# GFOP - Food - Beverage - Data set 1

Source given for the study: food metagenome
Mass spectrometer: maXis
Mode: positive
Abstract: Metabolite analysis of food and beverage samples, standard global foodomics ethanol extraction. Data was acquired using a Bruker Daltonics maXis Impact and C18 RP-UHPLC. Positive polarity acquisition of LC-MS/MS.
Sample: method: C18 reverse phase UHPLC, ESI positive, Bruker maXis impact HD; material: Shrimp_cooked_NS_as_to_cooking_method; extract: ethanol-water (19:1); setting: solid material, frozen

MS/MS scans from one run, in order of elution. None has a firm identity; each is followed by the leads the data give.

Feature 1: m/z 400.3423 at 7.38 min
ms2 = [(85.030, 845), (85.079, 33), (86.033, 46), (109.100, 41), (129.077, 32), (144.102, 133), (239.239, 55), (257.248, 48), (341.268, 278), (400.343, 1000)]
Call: Ion formula C23H46NO4+; adduct and structure open. A better scan would help confirm this.

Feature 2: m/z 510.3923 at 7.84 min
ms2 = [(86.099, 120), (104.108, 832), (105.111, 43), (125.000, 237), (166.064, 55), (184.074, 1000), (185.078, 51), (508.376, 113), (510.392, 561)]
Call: Ion C26H57NO6P+, likely [M+H]+ of C26H56NO6P; structure open. Likely class: Glycerophospholipids. A better scan would help confirm this. Confidence 0.92.
Peaks: 125.000 C2H6O4P+; 184.074 C5H15NO4P+; 510.392 precursor

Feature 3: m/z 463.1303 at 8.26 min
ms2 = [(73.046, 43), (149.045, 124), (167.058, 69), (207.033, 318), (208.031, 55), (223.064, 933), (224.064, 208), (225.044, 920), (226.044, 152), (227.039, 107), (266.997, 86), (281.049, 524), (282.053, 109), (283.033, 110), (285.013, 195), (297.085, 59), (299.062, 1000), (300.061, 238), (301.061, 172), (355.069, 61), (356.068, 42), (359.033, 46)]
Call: Formula: undetermined. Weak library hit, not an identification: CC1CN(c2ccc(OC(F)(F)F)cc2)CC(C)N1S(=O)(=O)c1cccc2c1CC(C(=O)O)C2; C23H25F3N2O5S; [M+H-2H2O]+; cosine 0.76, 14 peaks.

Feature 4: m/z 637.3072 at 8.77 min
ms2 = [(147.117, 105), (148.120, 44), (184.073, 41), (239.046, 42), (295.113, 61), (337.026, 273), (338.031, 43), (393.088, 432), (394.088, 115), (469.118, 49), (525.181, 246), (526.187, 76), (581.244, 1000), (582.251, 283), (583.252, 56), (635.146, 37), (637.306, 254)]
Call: Best ion formula, uncertain: C33H51O8P2+. Confidence 0.58.
Peaks: 147.117 C11H15+; 239.046 C11H12O4P+; 295.113 C22H15O+; 393.088 C15H23O8P2+; 469.118 C21H27O8P2+ loss of C12H24; 525.181 C25H35O8P2+ loss of C8H16; 581.244 C29H43O8P2+ loss of C4H8; 637.306 precursor
Possible structures for C33H50O8P2 [M+H]+ (probability): CC(C)(C)c1ccc(OP2(=O)OCC3(CO2)COP(=O)(Oc2ccc(C(C)(C)C)cc2C(C)(C)C)OC3)c(C(C)(C)C)c1, p=47%; not listed, p=53%

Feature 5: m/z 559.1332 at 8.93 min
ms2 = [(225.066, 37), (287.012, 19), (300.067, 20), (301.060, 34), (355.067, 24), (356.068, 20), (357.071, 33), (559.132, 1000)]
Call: Likely siloxane background ion. A better scan would help confirm this. Confidence 0.93.

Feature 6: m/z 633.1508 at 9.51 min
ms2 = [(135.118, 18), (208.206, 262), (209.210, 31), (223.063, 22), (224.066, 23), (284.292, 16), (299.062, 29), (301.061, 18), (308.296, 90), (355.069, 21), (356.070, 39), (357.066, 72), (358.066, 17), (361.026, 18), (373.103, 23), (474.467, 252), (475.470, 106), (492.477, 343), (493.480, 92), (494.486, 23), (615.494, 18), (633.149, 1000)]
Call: Likely siloxane background ion. A better scan would help confirm this. Confidence 0.93.

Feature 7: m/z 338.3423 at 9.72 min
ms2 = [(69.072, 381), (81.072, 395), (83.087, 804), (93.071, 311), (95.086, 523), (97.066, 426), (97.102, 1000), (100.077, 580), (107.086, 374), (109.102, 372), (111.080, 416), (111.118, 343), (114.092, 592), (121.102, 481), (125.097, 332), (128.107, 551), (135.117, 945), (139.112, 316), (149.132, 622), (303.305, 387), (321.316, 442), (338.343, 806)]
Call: Ion C22H44NO+, likely [M+H]+ of C22H43NO; structure open. Likely class: Fatty Acyls. Confidence 0.96.
Peaks: 95.086 C7H11+; 97.102 C7H13+; 107.086 C8H11+; 109.102 C8H13+; 111.080 C7H11O+; 111.118 C8H15+; 114.092 C6H12NO+; 121.102 C9H13+; 125.097 C8H13O+; 128.107 C7H14NO+; 135.117 C10H15+; 139.112 C9H15O+ loss of C13H29N; 149.132 C11H17+ loss of C11H27NO; 303.305 C22H39+ loss of H2O + NH3; 321.316 C22H41O+ loss of NH3; 338.343 precursor

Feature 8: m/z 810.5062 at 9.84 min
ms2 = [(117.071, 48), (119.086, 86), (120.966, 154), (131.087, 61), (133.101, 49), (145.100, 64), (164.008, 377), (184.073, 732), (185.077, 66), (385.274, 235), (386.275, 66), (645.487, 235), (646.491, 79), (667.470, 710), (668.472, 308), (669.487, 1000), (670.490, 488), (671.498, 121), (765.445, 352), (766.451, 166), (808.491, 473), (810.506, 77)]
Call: Best ion formula, uncertain: C47H73NO8P+. A better scan would help confirm this.

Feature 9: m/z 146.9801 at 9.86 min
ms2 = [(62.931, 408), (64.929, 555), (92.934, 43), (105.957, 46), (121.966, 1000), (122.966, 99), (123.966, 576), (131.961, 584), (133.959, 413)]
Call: Likely inorganic or metal-containing ion. Confidence 0.80.

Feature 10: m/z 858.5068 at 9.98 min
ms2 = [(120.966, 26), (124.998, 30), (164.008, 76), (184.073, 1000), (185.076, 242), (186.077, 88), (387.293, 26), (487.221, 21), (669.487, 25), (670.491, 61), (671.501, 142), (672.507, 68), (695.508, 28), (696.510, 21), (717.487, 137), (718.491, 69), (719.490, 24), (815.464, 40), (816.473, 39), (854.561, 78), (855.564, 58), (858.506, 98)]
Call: Best ion formula, uncertain: C49H74NNaO8P+. Another ion of the same compound would help confirm this. Confidence 0.84.
Peaks: 164.008 C2H8NNaO4P+; 815.464 C47H69NaO8P+ loss of C2H5N; 858.506 precursor

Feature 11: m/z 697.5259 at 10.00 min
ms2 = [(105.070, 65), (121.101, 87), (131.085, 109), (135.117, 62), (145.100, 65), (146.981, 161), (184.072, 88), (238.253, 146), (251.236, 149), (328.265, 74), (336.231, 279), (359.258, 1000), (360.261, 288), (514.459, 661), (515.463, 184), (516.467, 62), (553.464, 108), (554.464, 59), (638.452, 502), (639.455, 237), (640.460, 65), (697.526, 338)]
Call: Likely the lipid SM 32:1;O2 (C37H75N2O6P, [M+Na]+). Confidence 0.76.
Peaks: 105.070 C8H9+; 121.101 C9H13+; 131.085 C10H11+; 135.117 C10H15+; 145.100 C11H13+; 238.253 C16H32N+; 251.236 C15H32NaO+; 328.265 C22H34NO+; 514.459 C32H61NNaO2+ loss of C5H14NO4P; 638.452 C34H66NNaO6P+ loss of C3H9N; 697.526 precursor

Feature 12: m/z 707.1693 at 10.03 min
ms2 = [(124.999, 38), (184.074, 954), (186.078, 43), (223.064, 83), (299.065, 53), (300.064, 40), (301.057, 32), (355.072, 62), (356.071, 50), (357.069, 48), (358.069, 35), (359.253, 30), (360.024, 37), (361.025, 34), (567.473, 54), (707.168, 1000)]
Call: Likely siloxane background ion. A better scan would help confirm this. Confidence 0.93.

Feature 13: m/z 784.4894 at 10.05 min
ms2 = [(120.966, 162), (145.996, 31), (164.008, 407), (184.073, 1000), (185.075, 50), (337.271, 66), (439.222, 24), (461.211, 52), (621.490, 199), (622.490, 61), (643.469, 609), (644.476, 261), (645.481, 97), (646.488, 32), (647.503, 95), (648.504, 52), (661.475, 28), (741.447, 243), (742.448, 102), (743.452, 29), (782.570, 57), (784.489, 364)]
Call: Best ion formula, uncertain: C43H72NNaO8P+. Confidence 0.68.
Peaks: 164.008 C2H8NNaO4P+; 337.271 C19H38NaO3+; 461.211 C25H34O6P+; 621.490 C41H65O4+ loss of C2H7NNaO4P; 647.503 C41H68NaO4+ loss of C2H4NO4P; 741.447 C41H67NaO8P+ loss of C2H5N; 784.489 precursor

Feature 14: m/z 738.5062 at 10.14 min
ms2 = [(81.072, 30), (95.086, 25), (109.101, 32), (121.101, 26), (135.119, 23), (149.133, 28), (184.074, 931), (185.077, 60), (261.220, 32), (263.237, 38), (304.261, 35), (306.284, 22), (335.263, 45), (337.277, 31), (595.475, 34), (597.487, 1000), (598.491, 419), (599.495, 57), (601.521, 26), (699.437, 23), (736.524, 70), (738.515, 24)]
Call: Ion formula C41H73NO8P+; adduct and structure open. Likely class: Glycerophospholipids. Confidence 1.00.
Peaks: 184.074 C5H15NO4P+; 738.515 precursor

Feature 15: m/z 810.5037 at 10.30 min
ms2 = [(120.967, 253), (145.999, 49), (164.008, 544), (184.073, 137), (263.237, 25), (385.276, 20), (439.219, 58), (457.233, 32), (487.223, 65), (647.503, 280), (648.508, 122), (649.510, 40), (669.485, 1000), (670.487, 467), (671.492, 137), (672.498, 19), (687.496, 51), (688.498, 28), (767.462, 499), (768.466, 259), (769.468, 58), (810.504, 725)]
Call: Ion formula C45H74NNaO8P+; adduct and structure open.

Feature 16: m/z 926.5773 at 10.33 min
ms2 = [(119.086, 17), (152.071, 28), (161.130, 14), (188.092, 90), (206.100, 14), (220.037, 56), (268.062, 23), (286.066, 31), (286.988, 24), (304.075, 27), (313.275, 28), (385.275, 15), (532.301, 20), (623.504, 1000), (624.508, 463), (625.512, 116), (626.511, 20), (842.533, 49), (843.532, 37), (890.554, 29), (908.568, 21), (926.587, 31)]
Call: Tentatively CCC=CCC=CCC=CCC=CCC=CCC=CCCC(=O)OC(COC(=O)CCCCCCCCCCCCCCC)COP(=O)(O)OCCNCC1(O)OCC(O)C(O)C1O or a related isomer (C49H84NO13P, [M+H]+). Confidence 0.57.
Peaks: 188.092 C8H14NO4+; 220.037 C7H11NO5P+; 842.533 C48H77NO9P+ loss of CH8O4; 926.587 precursor
Possible structures for C49H84NO13P [M+H]+ (probability): CCC=CCC=CCC=CCC=CCC=CCC=CCCC(=O)OC(COC(=O)CCCCCCCCCCCCCCC)COP(=O)(O)OCCNCC1(O)OCC(O)C(O)C1O, p=57%; not listed, p=43%

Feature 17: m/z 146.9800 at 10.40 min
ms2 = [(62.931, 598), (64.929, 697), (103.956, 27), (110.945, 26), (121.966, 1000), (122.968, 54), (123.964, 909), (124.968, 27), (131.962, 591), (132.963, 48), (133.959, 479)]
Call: Likely inorganic or metal-containing ion. Confidence 0.80.

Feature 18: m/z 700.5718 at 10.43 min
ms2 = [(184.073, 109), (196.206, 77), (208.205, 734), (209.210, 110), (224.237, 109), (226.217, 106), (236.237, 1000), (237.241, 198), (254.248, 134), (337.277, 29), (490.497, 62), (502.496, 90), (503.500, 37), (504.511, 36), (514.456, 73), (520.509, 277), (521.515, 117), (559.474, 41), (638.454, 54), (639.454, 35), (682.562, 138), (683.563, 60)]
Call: Likely the lipid HexCer 34:1;O2 (C40H77NO8, [M+H]+). Confidence 0.85.
Peaks: 184.073 C9H12O4+•; 196.206 C13H26N+; 224.237 C15H30N+; 226.217 C14H28NO+; 236.237 C16H30N+; 254.248 C16H32NO+; 490.497 C33H64NO+; 520.509 C34H66NO2+ loss of C6H12O6; 682.562 C40H76NO7+ loss of H2O

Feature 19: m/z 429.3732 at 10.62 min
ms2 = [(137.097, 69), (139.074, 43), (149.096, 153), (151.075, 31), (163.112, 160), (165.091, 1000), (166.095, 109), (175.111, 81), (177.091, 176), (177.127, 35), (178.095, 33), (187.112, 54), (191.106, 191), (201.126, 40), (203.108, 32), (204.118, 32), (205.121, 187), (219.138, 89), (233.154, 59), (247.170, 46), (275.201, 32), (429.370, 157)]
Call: Ion C29H49O2+, likely [M+H]+ of C29H48O2; structure open. Likely class: Prenol lipids. Confidence 0.72.
Peaks: 137.097 C9H13O+; 149.096 C10H13O+; 163.112 C11H15O+; 165.091 C10H13O2+; 175.111 C12H15O+; 177.091 C11H13O2+; 187.112 C13H15O+; 219.138 C14H19O2+; 233.154 C15H21O2+ loss of C14H28; 247.170 C16H23O2+ loss of C13H26; 429.370 precursor
Possible structures for C29H48O2 [M+H]+ (probability): C=C(C)CCCC(C)CCCC(C)CCCC1(C)CCc2c(C)c(O)c(C)c(C)c2O1, p=30%; C=C(C)C(CCC(C)CCCC(C)C)CCC1(C)CCc2c(C)c(O)c(C)c(C)c2O1, p=3%; not listed, p=67%

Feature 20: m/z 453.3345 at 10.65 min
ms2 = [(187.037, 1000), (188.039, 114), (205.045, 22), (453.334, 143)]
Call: Best ion formula, uncertain: C28H46NaO3+. Confidence 0.58.
Peaks: 187.037 C9H8NaO3+; 453.334 precursor
Possible structures for C28H46O3 [M+Na]+ (probability): Cc1c(O)cc2c(c1C=O)OC(C)(CCCC(C)CCCC(C)CCCC(C)C)CC2, p=11%; Cc1cc(O)c(C=O)c2c1OC(C)(CCCC(C)CCCC(C)CCCC(C)C)CC2, p=10%; CC(=O)c1c(O)ccc2c1OC(C)(CCCC(C)CCCC(C)CCCC(C)C)CC2, p=6%; CC(=O)c1cc2c(cc1O)OC(C)(CCCC(C)CCCC(C)CCCC(C)C)CC2, p=4%; not listed, p=69%

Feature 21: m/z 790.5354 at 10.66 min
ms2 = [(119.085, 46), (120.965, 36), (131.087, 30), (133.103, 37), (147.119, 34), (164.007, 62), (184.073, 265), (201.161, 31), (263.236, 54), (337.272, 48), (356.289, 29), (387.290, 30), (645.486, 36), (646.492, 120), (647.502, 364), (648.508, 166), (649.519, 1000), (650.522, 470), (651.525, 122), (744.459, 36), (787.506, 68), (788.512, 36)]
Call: Ion formula C45H77NO8P+; adduct and structure open.

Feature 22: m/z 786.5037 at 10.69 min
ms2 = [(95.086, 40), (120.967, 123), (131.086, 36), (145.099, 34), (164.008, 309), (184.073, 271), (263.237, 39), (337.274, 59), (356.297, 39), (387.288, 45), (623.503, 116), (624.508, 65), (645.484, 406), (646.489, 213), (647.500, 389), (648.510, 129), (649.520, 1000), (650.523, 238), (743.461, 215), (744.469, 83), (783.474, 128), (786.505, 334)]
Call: Best ion formula, uncertain: C43H74NNaO8P+. Confidence 0.74.
Peaks: 95.086 C7H11+; 164.008 C2H8NNaO4P+; 337.274 C21H37O3+; 387.288 C23H40NaO3+; 649.520 C41H70NaO4+ loss of C2H4NO4P; 743.461 C41H69NaO8P+ loss of C2H5N; 786.505 precursor
